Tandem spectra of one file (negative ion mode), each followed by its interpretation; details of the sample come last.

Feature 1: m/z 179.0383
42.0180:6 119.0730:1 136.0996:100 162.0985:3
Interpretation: Best ion formula, uncertain: C6H11O4S-. This ion alone may not settle the call. Much of the strong signal is not assigned to this ion. The spectrum may be mixed. tR 14.3 min. CE 77.

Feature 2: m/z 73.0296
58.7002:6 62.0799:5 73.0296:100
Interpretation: Ion formula C3H5O2-; adduct and structure open. This scan alone may not settle the call. tR 14.3 min. CE 77.

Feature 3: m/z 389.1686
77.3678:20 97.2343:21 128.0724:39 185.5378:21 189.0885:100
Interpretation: Best ion formula, uncertain: C15H25N4O8-. tR 14.3 min. CE 77.
Candidates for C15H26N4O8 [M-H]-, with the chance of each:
alanyl-gamma-glutamyl-meso-diaminopimelic acid, CC(N)C(=O)NC(CCC(=O)NC(CCCC(N)C(=O)O)C(=O)O)C(=O)O, p=0.22
other, p=0.78
Fragment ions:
128.0724 = C6H10NO2-
189.0885 = C7H13N2O4-

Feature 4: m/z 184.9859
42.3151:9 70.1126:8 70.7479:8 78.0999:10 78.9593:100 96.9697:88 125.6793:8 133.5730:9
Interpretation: Tentatively 3-phosphoglyceric acid, O=C(O)C(O)COP(=O)(O)O or a related isomer (C3H7O7P, [M-H]-). tR 14.4 min. CE 77.
Candidates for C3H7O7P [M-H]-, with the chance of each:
3-phosphoglyceric acid, O=C(O)C(O)COP(=O)(O)O, p=0.47
2-phosphoglyceric acid, O=C(O)C(CO)OP(=O)(O)O, p=0.25
(3-hydroperoxy-2-oxopropyl) dihydrogen phosphate, O=C(COO)COP(=O)(O)O, p=0.05
other, p=0.23
Fragment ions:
78.9593 = O3P- (loss of C3H6O4)
96.9697 = H2O4P- (loss of C3H4O3)

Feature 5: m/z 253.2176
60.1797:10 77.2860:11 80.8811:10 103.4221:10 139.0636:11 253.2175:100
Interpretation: Ion formula C16H29O2-; adduct and structure open. This scan alone may not settle the call. tR 14.4 min. CE 77.

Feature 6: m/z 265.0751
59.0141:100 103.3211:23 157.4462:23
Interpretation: Ion formula C10H17O6S-; adduct and structure open. This scan alone may not settle the call. tR 14.4 min. CE 77.
Fragment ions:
59.0141 = C2H3O2-

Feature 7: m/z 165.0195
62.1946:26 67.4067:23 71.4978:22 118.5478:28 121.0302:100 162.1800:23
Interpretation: Ion formula C8H5O4-; adduct and structure open. This scan alone may not settle the call. Much of the strong signal is not assigned to this ion. tR 14.4 min. CE 77.

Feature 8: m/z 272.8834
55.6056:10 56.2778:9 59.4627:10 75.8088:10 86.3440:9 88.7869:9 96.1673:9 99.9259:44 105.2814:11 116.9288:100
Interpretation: Reads as inorganic or metal-containing ion. This scan alone may not settle the call. tR 14.4 min. CE 77.

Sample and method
Sample origin: Escherichia coli
MS platform: Thermo Orbitrap Exploris 240
Time: 0 h
Strain: clinical isolate
Dose: 4x MIC
Material: bacterial cell pellet
Data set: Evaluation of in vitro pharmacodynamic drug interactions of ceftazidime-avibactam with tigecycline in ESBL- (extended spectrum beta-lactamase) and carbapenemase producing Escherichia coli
